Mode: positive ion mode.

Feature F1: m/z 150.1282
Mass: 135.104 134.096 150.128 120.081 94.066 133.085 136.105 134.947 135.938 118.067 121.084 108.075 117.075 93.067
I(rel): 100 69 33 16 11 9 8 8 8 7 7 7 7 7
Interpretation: Best ion formula, uncertain: C10H16N+. This scan alone may not settle the call. Eluted at 2.7 min.
Fragment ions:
m/z 94.066 C6H8N+ loss of C4H8
m/z 120.081 C8H10N+ loss of C2H6
m/z 134.096 C9H12N+ loss of CH4
m/z 150.128 C10H16N+ precursor

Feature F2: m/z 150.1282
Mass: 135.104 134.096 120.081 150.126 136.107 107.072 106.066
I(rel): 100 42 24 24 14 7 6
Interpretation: Ion formula C10H16N+; adduct and structure open. This scan alone may not settle the call. Eluted at 3.3 min.
Fragment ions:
m/z 106.066 C7H8N+ loss of C3H8
m/z 120.081 C8H10N+ loss of C2H6
m/z 134.096 C9H12N+ loss of CH4
m/z 150.126 C10H16N+ precursor

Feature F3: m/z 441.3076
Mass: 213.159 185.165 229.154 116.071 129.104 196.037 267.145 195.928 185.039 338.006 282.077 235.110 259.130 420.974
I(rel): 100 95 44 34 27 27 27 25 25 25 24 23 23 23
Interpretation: Likely formula C22H40N4O5 ([M+H]+, ion C22H41N4O5+). This scan alone may not settle the call. Eluted at 3.4 min.
Fragment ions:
m/z 116.071 C5H10NO2+
m/z 129.104 C6H13N2O+
m/z 185.165 C10H21N2O+
m/z 213.159 C11H21N2O2+
m/z 229.154 C11H21N2O3+
m/z 259.130 C11H19N2O5+
m/z 267.145 C12H19N4O3+

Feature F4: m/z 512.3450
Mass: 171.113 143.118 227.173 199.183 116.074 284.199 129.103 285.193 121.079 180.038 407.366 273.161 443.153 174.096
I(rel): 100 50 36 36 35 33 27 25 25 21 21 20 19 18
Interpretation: Likely formula C25H45N5O6 ([M+H]+, ion C25H46N5O6+). This scan alone may not settle the call. Eluted at 3.4 min.
Fragment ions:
m/z 129.103 C6H13N2O+
m/z 143.118 C7H15N2O+
m/z 171.113 C8H15N2O2+
m/z 227.173 C12H23N2O2+
m/z 284.199 C14H26N3O3+
m/z 285.193 C13H25N4O3+

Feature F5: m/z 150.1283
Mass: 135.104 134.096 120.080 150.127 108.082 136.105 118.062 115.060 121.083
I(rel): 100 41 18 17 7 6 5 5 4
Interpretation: Ion formula C10H16N+; adduct and structure open. This scan alone may not settle the call. Eluted at 4.3 min.
Fragment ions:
m/z 108.082 C7H10N+ loss of C3H6
m/z 120.080 C8H10N+ loss of C2H6
m/z 134.096 C9H12N+ loss of CH4
m/z 150.127 C10H16N+ precursor

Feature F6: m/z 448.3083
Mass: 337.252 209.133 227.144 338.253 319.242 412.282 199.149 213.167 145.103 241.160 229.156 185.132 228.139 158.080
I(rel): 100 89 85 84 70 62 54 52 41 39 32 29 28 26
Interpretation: [M+H-H2O]+ of C26H43NO6; best candidate, uncertain: glycocholic acid, CC(CCC(=O)NCC(=O)O)C1CCC2C3C(O)CC4CC(O)CCC4(C)C3CC(O)C12C. Likely class: Steroids and steroid derivatives. Eluted at 4.7 min.
Ranked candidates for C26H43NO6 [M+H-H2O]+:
0.66 glycocholic acid, CC(CCC(=O)NCC(=O)O)C1CCC2C3C(O)CC4CC(O)CCC4(C)C3CC(O)C12C
0.03 CC(CCC(=O)NCC(=O)O)C1CCC2C3(O)CCC4CC(O)CCC4(C)C3CC(O)C12C
0.31 not listed
Fragment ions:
m/z 158.080 C7H12NO3+
m/z 185.132 C14H17+
m/z 199.149 C15H19+
m/z 209.133 C16H17+
m/z 227.144 C16H19O+
m/z 228.139 C15H18NO+
m/z 229.156 C16H21O+
m/z 241.160 C17H21O+
m/z 319.242 C24H31+
m/z 337.252 C24H33O+
m/z 412.282 C26H38NO3+ loss of 2 H2O

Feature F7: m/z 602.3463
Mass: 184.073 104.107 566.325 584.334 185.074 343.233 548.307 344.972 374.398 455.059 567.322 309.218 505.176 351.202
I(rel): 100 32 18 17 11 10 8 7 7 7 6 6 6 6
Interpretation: Best ion formula, uncertain: C30H53NO9P+. Eluted at 4.8 min.
Fragment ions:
m/z 104.107 C5H14NO+
m/z 184.073 C5H15NO4P+
m/z 548.307 C30H47NO6P+ loss of 3 H2O
m/z 566.325 C30H49NO7P+ loss of 2 H2O
m/z 584.334 C30H51NO8P+ loss of H2O

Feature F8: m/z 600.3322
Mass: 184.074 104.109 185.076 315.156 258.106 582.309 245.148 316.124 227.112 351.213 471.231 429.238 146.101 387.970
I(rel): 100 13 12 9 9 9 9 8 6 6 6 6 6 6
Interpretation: Best ion formula, uncertain: C30H51NO9P+. Eluted at 4.9 min.
Fragment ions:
m/z 351.213 C20H31O5+
m/z 429.238 C22H38O6P+
m/z 471.231 C27H36O5P+

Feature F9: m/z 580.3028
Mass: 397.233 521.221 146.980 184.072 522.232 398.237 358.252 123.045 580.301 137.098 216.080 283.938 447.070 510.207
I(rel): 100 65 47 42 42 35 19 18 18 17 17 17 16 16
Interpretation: A weak lead: PC 20:4, C28H48NO8P, [M+Na]+. Eluted at 5.1 min.
Fragment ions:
m/z 123.045 C7H7O2+
m/z 580.301 C28H48NNaO8P+ precursor

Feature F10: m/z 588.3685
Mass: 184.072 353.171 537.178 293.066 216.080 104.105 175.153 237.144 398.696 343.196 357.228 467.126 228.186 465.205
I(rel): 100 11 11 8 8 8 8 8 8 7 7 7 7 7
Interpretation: A weak lead: PC 22:3, C30H54NO8P, [M+H]+. Eluted at 5.1 min.
Fragment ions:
m/z 184.072 C5H15NO4P+
m/z 353.171 C15H30O7P+

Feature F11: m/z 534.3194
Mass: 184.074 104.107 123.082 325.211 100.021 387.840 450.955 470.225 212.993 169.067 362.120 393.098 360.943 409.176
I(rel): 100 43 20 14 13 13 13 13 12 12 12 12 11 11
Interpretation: Best ion formula, uncertain: C26H49NO8P+. Eluted at 5.2 min.
Fragment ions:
m/z 104.107 C5H14NO+
m/z 212.993 C8H6O5P+
m/z 325.211 C15H34O5P+

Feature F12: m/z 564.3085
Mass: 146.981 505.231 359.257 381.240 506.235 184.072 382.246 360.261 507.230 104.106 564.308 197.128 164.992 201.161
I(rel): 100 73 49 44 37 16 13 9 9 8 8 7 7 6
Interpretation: Probably LPC 20:5, C28H48NO7P, as [M+Na]+. Eluted at 5.8 min.
Fragment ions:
m/z 104.106 C5H14NO+
m/z 146.981 C2H5NaO4P+
m/z 164.992 C2H7NaO5P+
m/z 505.231 C25H39NaO7P+ loss of C3H9N
m/z 564.308 C28H48NNaO7P+ precursor

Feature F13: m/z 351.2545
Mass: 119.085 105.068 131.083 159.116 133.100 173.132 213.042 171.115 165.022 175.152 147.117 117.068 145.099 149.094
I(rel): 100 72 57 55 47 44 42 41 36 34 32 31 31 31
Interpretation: Best ion formula, uncertain: C21H35O4+. Eluted at 5.8 min.
Fragment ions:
m/z 105.068 C8H9+
m/z 117.068 C9H9+
m/z 119.085 C9H11+
m/z 133.100 C10H13+
m/z 147.117 C11H15+
m/z 149.094 C10H13O+
m/z 159.116 C12H15+
m/z 171.115 C13H15+
m/z 173.132 C13H17+

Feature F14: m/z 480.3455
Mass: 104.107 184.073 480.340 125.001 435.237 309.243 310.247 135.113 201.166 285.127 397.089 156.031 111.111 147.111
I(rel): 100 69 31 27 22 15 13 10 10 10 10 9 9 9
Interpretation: Likely formula C24H50NO6P ([M+H]+, ion C24H51NO6P+). Eluted at 6.0 min.
Fragment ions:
m/z 104.107 C5H14NO+
m/z 125.001 C2H6O4P+
m/z 184.073 C5H15NO4P+
m/z 310.247 C15H37NO3P+
m/z 480.340 C24H51NO6P+ precursor

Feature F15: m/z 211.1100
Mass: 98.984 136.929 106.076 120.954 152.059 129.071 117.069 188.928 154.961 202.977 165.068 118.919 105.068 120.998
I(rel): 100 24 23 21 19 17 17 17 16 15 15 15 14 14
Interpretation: Best ion formula, uncertain: C8H20O4P+. This scan alone may not settle the call. Much of the strong signal is not assigned to this ion. Eluted at 6.2 min.

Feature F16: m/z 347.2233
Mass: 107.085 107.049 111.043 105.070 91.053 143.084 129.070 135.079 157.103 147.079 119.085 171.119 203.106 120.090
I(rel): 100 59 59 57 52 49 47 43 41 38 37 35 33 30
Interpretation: Likely formula C21H30O4 ([M+H]+, ion C21H31O4+). Eluted at 6.2 min.
Ranked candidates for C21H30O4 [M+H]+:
0.22 formebolone m, CC12C=C(CO)C(=O)C=C1CCC1C2C(O)CC2(C)C1CCC2(C)O
0.78 not listed
Fragment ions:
m/z 91.053 C7H7+
m/z 105.070 C8H9+
m/z 107.049 C7H7O+
m/z 107.085 C8H11+
m/z 111.043 C6H7O2+
m/z 119.085 C9H11+
m/z 129.070 C10H9+
m/z 135.079 C9H11O+
m/z 143.084 C11H11+
m/z 147.079 C10H11O+
m/z 171.119 C13H15+
m/z 203.106 C13H15O2+

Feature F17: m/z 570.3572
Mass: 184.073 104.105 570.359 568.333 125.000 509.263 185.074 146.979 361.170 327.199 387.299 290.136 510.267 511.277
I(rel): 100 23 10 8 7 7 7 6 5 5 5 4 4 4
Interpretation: Likely formula C30H52NO7P ([M+H]+, ion C30H53NO7P+). Eluted at 6.2 min.
Fragment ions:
m/z 104.105 C5H14NO+
m/z 125.000 C2H6O4P+
m/z 184.073 C5H15NO4P+
m/z 511.277 C27H44O7P+ loss of C3H9N
m/z 570.359 C30H53NO7P+ precursor

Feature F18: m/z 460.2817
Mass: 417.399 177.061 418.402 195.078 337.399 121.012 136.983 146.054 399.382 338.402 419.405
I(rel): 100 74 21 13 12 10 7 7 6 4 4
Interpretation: Best ion formula, uncertain: C21H44NNaO6P+. This scan alone may not settle the call. Much of the strong signal is not assigned to this ion. Eluted at 6.4 min.

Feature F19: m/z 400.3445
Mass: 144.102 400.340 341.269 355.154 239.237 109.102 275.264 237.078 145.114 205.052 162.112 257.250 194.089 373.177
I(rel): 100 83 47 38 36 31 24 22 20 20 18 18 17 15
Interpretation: Best ion formula, uncertain: C23H46NO4+. Much of the strong signal is not assigned to this ion. Eluted at 6.5 min.

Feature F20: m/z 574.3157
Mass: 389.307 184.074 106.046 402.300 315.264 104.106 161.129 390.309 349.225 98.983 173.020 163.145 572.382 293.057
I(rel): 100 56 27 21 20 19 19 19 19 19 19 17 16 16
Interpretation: Best ion formula, uncertain: C28H49NO9P+. Eluted at 6.5 min.
Fragment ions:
m/z 98.983 H4O4P+
m/z 104.106 C5H14NO+
m/z 173.020 C3H10O6P+
m/z 315.264 C22H35O+
m/z 389.307 C25H41O3+
m/z 402.300 C25H40NO3+

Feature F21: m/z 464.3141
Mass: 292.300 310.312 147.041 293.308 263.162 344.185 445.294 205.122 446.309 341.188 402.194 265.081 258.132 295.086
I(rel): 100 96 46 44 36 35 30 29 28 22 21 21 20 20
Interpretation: Best ion formula, uncertain: C23H47NO6P+. This scan alone may not settle the call. Eluted at 6.6 min.
Fragment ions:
m/z 205.122 C13H17O2+
m/z 265.081 C10H18O6P+
m/z 292.300 C20H38N+
m/z 310.312 C20H40NO+

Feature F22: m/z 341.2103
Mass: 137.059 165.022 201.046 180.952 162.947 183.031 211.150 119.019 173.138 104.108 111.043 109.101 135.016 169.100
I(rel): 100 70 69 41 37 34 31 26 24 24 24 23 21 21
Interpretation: Best ion formula, uncertain: C22H29O3+. Much of the strong signal is not assigned to this ion. Eluted at 6.8 min.

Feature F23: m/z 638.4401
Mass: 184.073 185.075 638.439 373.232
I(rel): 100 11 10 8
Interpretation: A weak lead: PC O-24:1;O2, C32H64NO9P, [M+H]+. Eluted at 6.8 min.
Fragment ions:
m/z 184.073 C5H15NO4P+
m/z 373.232 C16H38O7P+
m/z 638.439 C32H65NO9P+ precursor

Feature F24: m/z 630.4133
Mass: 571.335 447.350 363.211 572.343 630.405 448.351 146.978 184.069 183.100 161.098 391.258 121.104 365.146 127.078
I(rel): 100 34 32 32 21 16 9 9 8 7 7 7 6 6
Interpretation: A weak lead: PC 23:0, C31H62NO8P, [M+Na]+. This ion alone may not settle the call. Eluted at 6.9 min.
Fragment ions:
m/z 447.350 C28H47O4+
m/z 571.335 C28H53NaO8P+ loss of C3H9N
m/z 630.405 C31H62NNaO8P+ precursor

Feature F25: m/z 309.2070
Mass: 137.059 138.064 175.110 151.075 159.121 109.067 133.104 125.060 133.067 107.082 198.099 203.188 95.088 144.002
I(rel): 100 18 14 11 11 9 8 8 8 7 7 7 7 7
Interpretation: Best ion formula, uncertain: C18H29O4+. Eluted at 6.9 min.
Ranked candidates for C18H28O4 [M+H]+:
0.10 5-O-Methylembelin, CCCCCCCCCCCC1=C(O)C(=O)C=C(OC)C1=O
0.08 2-(3,4-dihydroxyphenyl)ethyl decanoate, CCCCCCCCCC(=O)OCCc1ccc(O)c(O)c1
0.82 not listed
Fragment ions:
m/z 125.060 C7H9O2+
m/z 137.059 C8H9O2+
m/z 151.075 C9H11O2+
m/z 175.110 C12H15O+

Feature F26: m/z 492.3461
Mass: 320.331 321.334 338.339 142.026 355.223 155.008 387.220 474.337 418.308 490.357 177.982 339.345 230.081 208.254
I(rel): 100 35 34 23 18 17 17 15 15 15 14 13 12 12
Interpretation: Best ion formula, uncertain: C25H51NO6P+. Eluted at 7.1 min.
Fragment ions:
m/z 142.026 C2H9NO4P+
m/z 320.331 C22H42N+
m/z 338.339 C22H44NO+
m/z 355.223 C16H36O6P+
m/z 418.308 C22H45NO4P+ loss of C3H6O2
m/z 474.337 C25H49NO5P+ loss of H2O

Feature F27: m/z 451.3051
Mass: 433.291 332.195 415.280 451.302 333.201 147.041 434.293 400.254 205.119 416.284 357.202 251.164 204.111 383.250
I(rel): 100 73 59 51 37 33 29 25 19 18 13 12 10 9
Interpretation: Likely formula C24H44O6 ([M+Na]+, ion C24H44NaO6+). Eluted at 7.2 min.
Fragment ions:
m/z 147.041 C7H8NaO2+
m/z 205.119 C11H18NaO2+
m/z 333.201 C18H30NaO4+
m/z 433.291 C24H42NaO5+ loss of H2O
m/z 451.302 C24H44NaO6+ precursor

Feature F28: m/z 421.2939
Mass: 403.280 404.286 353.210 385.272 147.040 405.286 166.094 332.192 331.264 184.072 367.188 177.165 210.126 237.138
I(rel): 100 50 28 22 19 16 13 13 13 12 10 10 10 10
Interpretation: Best ion formula, uncertain: C25H41O5+. Much of the strong signal is not assigned to this ion. Eluted at 7.3 min.

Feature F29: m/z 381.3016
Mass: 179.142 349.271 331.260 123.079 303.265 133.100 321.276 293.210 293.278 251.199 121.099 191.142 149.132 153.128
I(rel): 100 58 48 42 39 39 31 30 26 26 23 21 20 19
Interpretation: Best ion formula, uncertain: C23H41O4+. This scan alone may not settle the call. Eluted at 7.3 min.
Fragment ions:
m/z 123.079 C8H11O+
m/z 133.100 C10H13+
m/z 149.132 C11H17+
m/z 153.128 C10H17O+
m/z 179.142 C12H19O+
m/z 191.142 C13H19O+
m/z 251.199 C16H27O2+
m/z 293.210 C18H29O3+ loss of C5H12O
m/z 303.265 C21H35O+ loss of C2H6O3
m/z 321.276 C21H37O2+ loss of C2H4O2
m/z 331.260 C22H35O2+ loss of CH6O2
m/z 349.271 C22H37O3+ loss of CH4O

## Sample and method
Organism or sample type: Acropora yongei
Acquired on: maXis
Extract: 70% methanol
Method: C18 UPLC, positive ESI, maXis Q-TOF
Material: coral tissue extract
Project: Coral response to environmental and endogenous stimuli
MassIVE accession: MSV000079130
